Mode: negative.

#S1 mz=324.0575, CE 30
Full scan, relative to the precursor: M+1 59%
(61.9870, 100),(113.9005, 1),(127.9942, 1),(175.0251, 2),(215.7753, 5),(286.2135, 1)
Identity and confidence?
Likely inorganic or metal-containing ion. (p = 0.65). Retention time: 2.7 min.

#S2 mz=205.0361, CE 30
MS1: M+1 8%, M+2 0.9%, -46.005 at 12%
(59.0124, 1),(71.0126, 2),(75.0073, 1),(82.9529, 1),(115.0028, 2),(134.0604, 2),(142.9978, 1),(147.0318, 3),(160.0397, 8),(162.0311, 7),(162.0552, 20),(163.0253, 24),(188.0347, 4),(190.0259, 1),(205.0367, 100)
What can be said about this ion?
Mass differences fit C2H2O to 163.0253. By mass alone: 115.0028 C4H3O4-, 71.0126 C3H3O2-. No confident formula. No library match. Retention time: 1.5 min.

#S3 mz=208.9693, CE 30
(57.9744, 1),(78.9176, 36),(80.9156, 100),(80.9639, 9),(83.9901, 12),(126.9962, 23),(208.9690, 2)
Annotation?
Likely inorganic or metal-containing ion. (p = 0.65) The spectrum may be mixed. Retention time: 1.2 min.

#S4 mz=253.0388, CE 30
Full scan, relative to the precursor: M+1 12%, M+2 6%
(61.9870, 4),(96.9589, 100) [HO4S-],(129.0546, 1),(214.2127, 2),(253.0390, 6) [C8H13O7S- precursor]
Best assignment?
Tentative composition C8H13O7S-. (p = 0.72). Retention time: 4.2 min.

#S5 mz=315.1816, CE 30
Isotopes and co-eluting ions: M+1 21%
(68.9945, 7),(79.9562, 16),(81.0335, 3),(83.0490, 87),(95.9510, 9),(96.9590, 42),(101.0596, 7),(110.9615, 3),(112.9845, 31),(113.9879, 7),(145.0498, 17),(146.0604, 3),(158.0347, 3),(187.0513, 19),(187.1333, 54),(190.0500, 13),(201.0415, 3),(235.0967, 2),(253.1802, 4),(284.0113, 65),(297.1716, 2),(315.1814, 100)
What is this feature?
Ion C16H27O6-, likely [M-H]- of C16H28O6; structure open. Retention time: 1.3 min.

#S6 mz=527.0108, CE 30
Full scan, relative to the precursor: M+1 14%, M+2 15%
(57.9745, 1),(96.9589, 34) [HO4S-],(198.9917, 4),(205.0437, 72),(205.0658, 2),(241.0025, 58),(251.0146, 2),(259.0128, 46),(265.8897, 1),(274.9916, 8),(322.6748, 1),(447.0540, 100)
What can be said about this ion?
Tentative composition C16H19N2O12S3-. (p = 0.66). Retention time: 6.0 min.
Ranked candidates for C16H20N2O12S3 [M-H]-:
- (N-Sulfoindol-3-yl)methylglucosinolate, O=S(=O)(O)ON=C(Cc1cn(S(=O)(=O)O)c2ccccc12)SC1OC(CO)C(O)C(O)C1O (0.11)
- O=S(=O)(O)OCC1OC(SC(Cc2c[nH]c3ccccc23)=NOS(=O)(=O)O)C(O)C(O)C1O (in silico) (0.04)
- O=S(=O)(O)ON=C(Cc1c[nH]c2ccccc12)SC1OC(CO)C(OS(=O)(=O)O)C(O)C1O (in silico) (0.03)
- other (0.82)

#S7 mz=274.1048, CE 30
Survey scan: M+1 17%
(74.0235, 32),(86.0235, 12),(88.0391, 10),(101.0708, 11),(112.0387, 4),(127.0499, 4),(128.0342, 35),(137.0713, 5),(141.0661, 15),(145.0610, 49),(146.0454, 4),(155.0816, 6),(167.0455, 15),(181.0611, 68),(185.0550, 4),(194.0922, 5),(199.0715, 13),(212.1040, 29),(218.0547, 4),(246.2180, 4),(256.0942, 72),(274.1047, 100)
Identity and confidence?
Mass differences fit C2H5NO2 to 199.0715, C5H7NO3 to 145.0610. By mass alone: 128.0342 C5H6NO3-, 101.0708 C4H9N2O-, 88.0391 C3H6NO2-, 86.0235 C3H4NO2-, 74.0235 C2H4NO2-. No confident formula. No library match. Retention time: 9.2 min.

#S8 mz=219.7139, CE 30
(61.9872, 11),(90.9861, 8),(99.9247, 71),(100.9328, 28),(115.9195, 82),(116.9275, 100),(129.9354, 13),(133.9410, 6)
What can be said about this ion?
Likely inorganic or metal-containing ion. (p = 0.80). Retention time: 3.6 min.

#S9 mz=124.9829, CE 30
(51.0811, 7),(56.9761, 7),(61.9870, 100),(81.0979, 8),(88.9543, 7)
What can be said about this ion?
Likely inorganic or metal-containing ion. (p = 0.65). Retention time: 8.9 min.

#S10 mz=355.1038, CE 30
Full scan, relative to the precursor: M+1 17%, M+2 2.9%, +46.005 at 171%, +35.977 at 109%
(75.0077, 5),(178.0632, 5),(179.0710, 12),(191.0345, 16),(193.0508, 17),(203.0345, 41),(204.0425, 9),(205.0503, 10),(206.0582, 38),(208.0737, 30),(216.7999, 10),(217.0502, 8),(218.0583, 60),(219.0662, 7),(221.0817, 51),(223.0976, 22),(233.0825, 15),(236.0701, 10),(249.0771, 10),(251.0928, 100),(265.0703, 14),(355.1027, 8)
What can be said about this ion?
Tentative composition C16H19O9-. Another ion of the same compound would help confirm this. Retention time: 1.4 min.

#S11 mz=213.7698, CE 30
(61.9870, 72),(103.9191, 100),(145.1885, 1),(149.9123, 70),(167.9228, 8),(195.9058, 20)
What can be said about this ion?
Likely inorganic or metal-containing ion. (p = 0.65). Retention time: 3.0 min.

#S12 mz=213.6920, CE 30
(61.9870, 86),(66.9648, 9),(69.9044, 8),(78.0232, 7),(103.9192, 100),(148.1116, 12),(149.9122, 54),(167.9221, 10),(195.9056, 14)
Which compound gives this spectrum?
Likely inorganic or metal-containing ion. (p = 0.80). Retention time: 2.3 min.

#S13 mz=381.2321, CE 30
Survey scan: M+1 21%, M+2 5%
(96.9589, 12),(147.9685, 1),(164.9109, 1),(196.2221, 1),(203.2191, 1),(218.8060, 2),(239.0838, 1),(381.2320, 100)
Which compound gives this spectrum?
Tentative formulas, best first: C18H37O6S-, score 0.29. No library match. Retention time: 1.1 min.

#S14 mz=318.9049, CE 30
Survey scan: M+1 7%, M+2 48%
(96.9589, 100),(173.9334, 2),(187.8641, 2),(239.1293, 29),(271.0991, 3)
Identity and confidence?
Likely inorganic or metal-containing ion. (p = 0.65). Retention time: 1.4 min.

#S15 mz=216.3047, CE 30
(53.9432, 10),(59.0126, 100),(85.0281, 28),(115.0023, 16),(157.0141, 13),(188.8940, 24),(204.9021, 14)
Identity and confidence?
No confident formula. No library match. Retention time: 2.9 min.

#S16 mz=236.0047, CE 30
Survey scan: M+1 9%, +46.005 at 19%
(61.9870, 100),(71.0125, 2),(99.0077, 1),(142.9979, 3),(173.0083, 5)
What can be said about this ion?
Tentative formulas, best first: C6H6NO9-, score 0.60; C7H10NO4S2-, score 0.40. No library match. Retention time: 3.7 min.

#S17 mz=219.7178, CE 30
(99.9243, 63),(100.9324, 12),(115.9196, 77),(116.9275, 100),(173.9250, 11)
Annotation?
Likely inorganic or metal-containing ion. (p = 0.65). Retention time: 3.6 min.

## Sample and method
Source: Arabidopsis thaliana
MS platform: Thermo Q Exactive HF hybrid Orbitrap
Preparation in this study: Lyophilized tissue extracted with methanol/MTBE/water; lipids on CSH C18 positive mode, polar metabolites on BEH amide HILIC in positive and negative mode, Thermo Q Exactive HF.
Material: plant tissue
Method: HILIC amide, negative mode
Study: Arabidopsis Nit1 knockout metabolomics
